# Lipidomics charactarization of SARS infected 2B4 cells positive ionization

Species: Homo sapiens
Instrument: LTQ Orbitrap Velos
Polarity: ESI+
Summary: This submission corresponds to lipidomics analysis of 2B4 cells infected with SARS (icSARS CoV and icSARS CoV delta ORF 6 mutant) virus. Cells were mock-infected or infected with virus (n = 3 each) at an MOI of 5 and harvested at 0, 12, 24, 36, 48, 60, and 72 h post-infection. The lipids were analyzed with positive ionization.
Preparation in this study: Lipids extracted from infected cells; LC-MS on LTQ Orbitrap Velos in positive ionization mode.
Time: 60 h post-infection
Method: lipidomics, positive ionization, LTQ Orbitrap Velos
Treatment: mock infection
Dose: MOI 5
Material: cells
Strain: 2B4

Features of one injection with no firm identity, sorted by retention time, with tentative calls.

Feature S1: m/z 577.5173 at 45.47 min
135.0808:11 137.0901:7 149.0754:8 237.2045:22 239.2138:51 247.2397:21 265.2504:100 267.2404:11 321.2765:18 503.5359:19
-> The ion is C37H69O4+. A better scan would help confirm this.

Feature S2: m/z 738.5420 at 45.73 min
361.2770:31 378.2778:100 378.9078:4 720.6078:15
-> Tentative composition C42H77NO7P+. (p = 0.72).
Fragment ions: 361.2770 C26H35N+•

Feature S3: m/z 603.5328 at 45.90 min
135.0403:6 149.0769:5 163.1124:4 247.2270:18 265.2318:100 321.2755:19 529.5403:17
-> The ion is C39H71O4+. A better scan would help confirm this. Some main peaks are unassigned, so the spectrum may be mixed.

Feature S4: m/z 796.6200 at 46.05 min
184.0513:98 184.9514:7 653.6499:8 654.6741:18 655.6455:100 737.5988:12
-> Tentative composition C46H87NO7P+.

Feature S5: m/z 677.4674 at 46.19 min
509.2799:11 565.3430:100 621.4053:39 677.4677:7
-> Tentative composition C43H66O4P+. (p = 0.52).
Fragment ions: 509.2799 C31H42O4P+ | 565.3430 C35H50O4P+ | 621.4053 C39H58O4P+ | 677.4677 C43H66O4P+ precursor

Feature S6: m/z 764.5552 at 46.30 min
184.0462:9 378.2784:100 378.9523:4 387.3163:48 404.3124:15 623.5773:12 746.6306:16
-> Tentative composition C44H79NO7P+. Class: Glycerophospholipids. A better scan would help confirm this. (p = 0.78).
Fragment ions: 378.2784 C26H36NO+ | 623.5773 C43H75O2+

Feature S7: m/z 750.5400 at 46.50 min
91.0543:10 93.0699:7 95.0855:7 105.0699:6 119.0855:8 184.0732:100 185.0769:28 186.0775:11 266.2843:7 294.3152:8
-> Tentative composition C43H77NO7P+. Class: Glycerophospholipids. (p = 0.82).
Fragment ions: 91.0543 C7H7+ | 93.0699 C7H9+ | 95.0855 C7H11+ | 105.0699 C8H9+ | 119.0855 C9H11+ | 184.0732 C5H15NO4P+ | 266.2843 C18H36N+ | 294.3152 C20H40N+

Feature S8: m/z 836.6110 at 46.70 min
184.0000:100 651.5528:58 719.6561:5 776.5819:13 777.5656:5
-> Tentative composition C48H87NO8P+. A better scan would help confirm this. (p = 0.66).
Fragment ions: 184.0000 C3H7NO6P+ | 719.6561 C46H87O5+

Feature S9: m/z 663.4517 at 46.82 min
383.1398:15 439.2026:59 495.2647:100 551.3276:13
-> [M+H]+ of C42H63O4P; probably Tris(2,4-di-tert-butylphenyl)phosphate, CC(C)(C)c1ccc(OP(=O)(Oc2ccc(C(C)(C)C)cc2C(C)(C)C)Oc2ccc(C(C)(C)C)cc2C(C)(C)C)c(C(C)(C)C)c1 or a near isomer. Class: Organic phosphoric acids and derivatives. (p = 0.83).
Fragment ions: 383.1398 C22H24O4P+ | 439.2026 C26H32O4P+ | 495.2647 C30H40O4P+ | 551.3276 C34H48O4P+
Ranked candidates for C42H63O4P [M+H]+: Tris(2,4-di-tert-butylphenyl)phosphate, CC(C)(C)c1ccc(OP(=O)(Oc2ccc(C(C)(C)C)cc2C(C)(C)C)Oc2ccc(C(C)(C)C)cc2C(C)(C)C)c(C(C)(C)C)c1: 0.43 | tris(3,5-ditert-butylphenyl) phosphate, CC(C)(C)c1cc(OP(=O)(Oc2cc(C(C)(C)C)cc(C(C)(C)C)c2)Oc2cc(C(C)(C)C)cc(C(C)(C)C)c2)cc(C(C)(C)C)c1: 0.03 | not listed: 0.54

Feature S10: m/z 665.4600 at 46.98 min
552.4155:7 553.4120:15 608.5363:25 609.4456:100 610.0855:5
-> Tentatively Tris(2,4-di-tert-butylphenyl)phosphate, CC(C)(C)c1ccc(OP(=O)(Oc2ccc(C(C)(C)C)cc2C(C)(C)C)Oc2ccc(C(C)(C)C)cc2C(C)(C)C)c(C(C)(C)C)c1 (C42H63O4P, [M+H]+). The selected precursor is its M+2 isotope peak. (p = 0.60)

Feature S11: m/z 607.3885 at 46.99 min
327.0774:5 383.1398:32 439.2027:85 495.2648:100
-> Ion C38H56O4P+, likely [M+H]+ of C38H55O4P; structure open. Class: Organic phosphoric acids and derivatives. (p = 0.88).
Fragment ions: 327.0774 C18H16O4P+ | 383.1398 C22H24O4P+ | 439.2027 C26H32O4P+ | 495.2648 C30H40O4P+
Ranked candidates for C38H55O4P [M+H]+: CC(C)(C)c1ccc(OP(=O)(Oc2ccc(C(C)(C)C)cc2C(C)(C)C)Oc2ccc(C(C)(C)C)cc2C(C)(C)C)cc1 (in silico): 0.16 | (2-tert-butylphenyl) bis(2,4-ditert-butylphenyl) phosphate, CC(C)(C)c1ccc(OP(=O)(Oc2ccccc2C(C)(C)C)Oc2ccc(C(C)(C)C)cc2C(C)(C)C)c(C(C)(C)C)c1: 0.04 | not listed: 0.80

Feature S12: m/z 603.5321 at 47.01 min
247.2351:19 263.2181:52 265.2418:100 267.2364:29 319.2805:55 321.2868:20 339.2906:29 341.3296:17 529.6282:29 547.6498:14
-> Tentative composition C39H71O4+. Some main peaks are unassigned, so the spectrum may be mixed.

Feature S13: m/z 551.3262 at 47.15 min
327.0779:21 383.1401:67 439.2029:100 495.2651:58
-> [M+H]+ of C34H47O4P; a weak lead is bis(2,4-ditert-butylphenyl) phenyl phosphate, CC(C)(C)c1ccc(OP(=O)(Oc2ccccc2)Oc2ccc(C(C)(C)C)cc2C(C)(C)C)c(C(C)(C)C)c1 or something close to it. Class: Organic phosphoric acids and derivatives. (p = 0.52).
Fragment ions: 327.0779 C18H16O4P+ | 383.1401 C22H24O4P+ | 439.2029 C26H32O4P+ | 495.2651 C30H40O4P+
Ranked candidates for C34H47O4P [M+H]+: bis(2,4-ditert-butylphenyl) phenyl phosphate, CC(C)(C)c1ccc(OP(=O)(Oc2ccccc2)Oc2ccc(C(C)(C)C)cc2C(C)(C)C)c(C(C)(C)C)c1: 0.34 | not listed: 0.66

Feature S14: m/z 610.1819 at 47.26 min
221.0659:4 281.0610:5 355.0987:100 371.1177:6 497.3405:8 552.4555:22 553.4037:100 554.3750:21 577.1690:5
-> Reads as siloxane background ion. A better scan would help confirm this. (p = 0.93)

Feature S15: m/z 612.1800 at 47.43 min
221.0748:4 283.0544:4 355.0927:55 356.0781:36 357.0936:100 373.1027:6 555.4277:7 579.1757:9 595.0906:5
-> Reads as siloxane background ion. A better scan would help confirm this. (p = 0.93)

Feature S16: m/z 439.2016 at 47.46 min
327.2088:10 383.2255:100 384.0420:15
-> Tentative composition C26H32O4P+. A better scan would help confirm this.

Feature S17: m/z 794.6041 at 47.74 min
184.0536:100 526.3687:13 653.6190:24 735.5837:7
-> Tentative composition C46H85NO7P+. A better scan would help confirm this.

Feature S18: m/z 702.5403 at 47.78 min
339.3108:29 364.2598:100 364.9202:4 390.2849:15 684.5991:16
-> Tentative composition C39H77NO7P+. Class: Glycerophospholipids. (p = 0.82).
Fragment ions: 364.2598 C18H39NO4P+

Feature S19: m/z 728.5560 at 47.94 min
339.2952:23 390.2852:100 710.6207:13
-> The ion is C41H79NO7P+.

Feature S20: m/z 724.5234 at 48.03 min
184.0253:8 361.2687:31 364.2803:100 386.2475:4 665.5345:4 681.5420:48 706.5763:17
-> Ion C39H76NNaO7P+, likely [M+Na]+ of C39H76NO7P; structure open. Class: Glycerophospholipids. A better scan would help confirm this. (p = 0.89).
Fragment ions: 364.2803 C20H39NNaO3+

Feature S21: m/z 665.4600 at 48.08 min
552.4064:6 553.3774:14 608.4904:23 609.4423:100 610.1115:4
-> Tentative composition C42H64O4P+. The selected precursor is its M+2 isotope peak. (p = 0.62)

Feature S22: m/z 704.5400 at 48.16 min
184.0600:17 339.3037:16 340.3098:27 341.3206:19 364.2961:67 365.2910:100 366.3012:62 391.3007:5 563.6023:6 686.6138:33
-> Tentative composition C42H74NO7+. A better scan would help confirm this. (p = 0.67).
Fragment ions: 184.0600 C8H10NO4+ | 339.3037 C25H39+ | 341.3206 C25H41+ | 364.2961 C23H40O3+• | 365.2910 C19H41O6+ | 366.3012 C22H40NO3+

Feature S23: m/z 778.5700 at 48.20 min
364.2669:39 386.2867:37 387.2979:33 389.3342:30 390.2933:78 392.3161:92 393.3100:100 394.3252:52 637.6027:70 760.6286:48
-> Tentative composition C45H81NO7P+. A better scan would help confirm this.

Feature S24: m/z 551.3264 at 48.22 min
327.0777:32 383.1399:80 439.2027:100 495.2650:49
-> [M+H]+ of C34H47O4P; a weak lead is bis(2,4-ditert-butylphenyl) phenyl phosphate, CC(C)(C)c1ccc(OP(=O)(Oc2ccccc2)Oc2ccc(C(C)(C)C)cc2C(C)(C)C)c(C(C)(C)C)c1 or something close to it. Class: Organic phosphoric acids and derivatives. (p = 0.52).
Fragment ions: 327.0777 C18H16O4P+ | 383.1399 C22H24O4P+ | 439.2027 C26H32O4P+ | 495.2650 C30H40O4P+
Ranked candidates for C34H47O4P [M+H]+: bis(2,4-ditert-butylphenyl) phenyl phosphate, CC(C)(C)c1ccc(OP(=O)(Oc2ccccc2)Oc2ccc(C(C)(C)C)cc2C(C)(C)C)c(C(C)(C)C)c1: 0.34 | not listed: 0.66

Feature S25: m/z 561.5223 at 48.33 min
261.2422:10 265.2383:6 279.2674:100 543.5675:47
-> Ion C37H69O3+, likely [M+H]+ of C37H68O3; structure open. A better scan would help confirm this. (p = 0.76).
Fragment ions: 261.2422 C15H33O3+ | 279.2674 C19H35O+

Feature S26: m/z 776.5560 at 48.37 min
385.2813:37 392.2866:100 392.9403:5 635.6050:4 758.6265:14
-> Tentative composition C45H79NO7P+. A better scan would help confirm this.

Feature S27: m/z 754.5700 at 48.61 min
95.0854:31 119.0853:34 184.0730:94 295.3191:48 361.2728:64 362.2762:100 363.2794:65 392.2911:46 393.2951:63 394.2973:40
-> Tentative composition C43H81NO7P+. A better scan would help confirm this. (p = 0.66).
Fragment ions: 95.0854 C7H11+ | 119.0853 C9H11+ | 184.0730 C5H15NO4P+ | 361.2728 C23H37O3+ | 392.2911 C20H43NO4P+

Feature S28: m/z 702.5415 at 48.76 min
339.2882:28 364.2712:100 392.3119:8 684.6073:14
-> Tentative composition C39H77NO7P+.

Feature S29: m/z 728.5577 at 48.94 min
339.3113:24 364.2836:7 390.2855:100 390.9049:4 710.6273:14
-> Tentative composition C41H79NO7P+.

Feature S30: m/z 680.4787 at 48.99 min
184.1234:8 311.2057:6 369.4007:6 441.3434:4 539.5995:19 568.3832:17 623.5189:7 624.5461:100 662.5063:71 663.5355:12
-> Tentative composition C42H67NO4P+. This ion alone may not settle the call. Some main peaks are unassigned, so the spectrum may be mixed.

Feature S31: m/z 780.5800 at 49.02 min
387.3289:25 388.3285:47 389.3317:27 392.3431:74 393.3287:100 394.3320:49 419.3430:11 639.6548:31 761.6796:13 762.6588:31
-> Tentative composition C45H81NO7P+. The selected precursor is its M+2 isotope peak. (p = 0.62)

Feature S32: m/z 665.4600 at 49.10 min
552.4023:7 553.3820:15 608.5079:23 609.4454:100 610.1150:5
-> Tentatively Tris(2,4-di-tert-butylphenyl)phosphate, CC(C)(C)c1ccc(OP(=O)(Oc2ccc(C(C)(C)C)cc2C(C)(C)C)Oc2ccc(C(C)(C)C)cc2C(C)(C)C)c(C(C)(C)C)c1 (C42H63O4P, [M+H]+). The selected precursor is its M+2 isotope peak. (p = 0.52)

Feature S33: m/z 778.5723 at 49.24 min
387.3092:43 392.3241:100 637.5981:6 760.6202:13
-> The ion is C45H81NO7P+. A better scan would help confirm this.

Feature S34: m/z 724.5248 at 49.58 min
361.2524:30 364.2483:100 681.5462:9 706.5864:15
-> The ion is C41H75NO7P+. Class: Glycerophospholipids. A better scan would help confirm this. (p = 0.98).
Fragment ions: 361.2524 C26H33O+ | 364.2483 C21H34NO4+
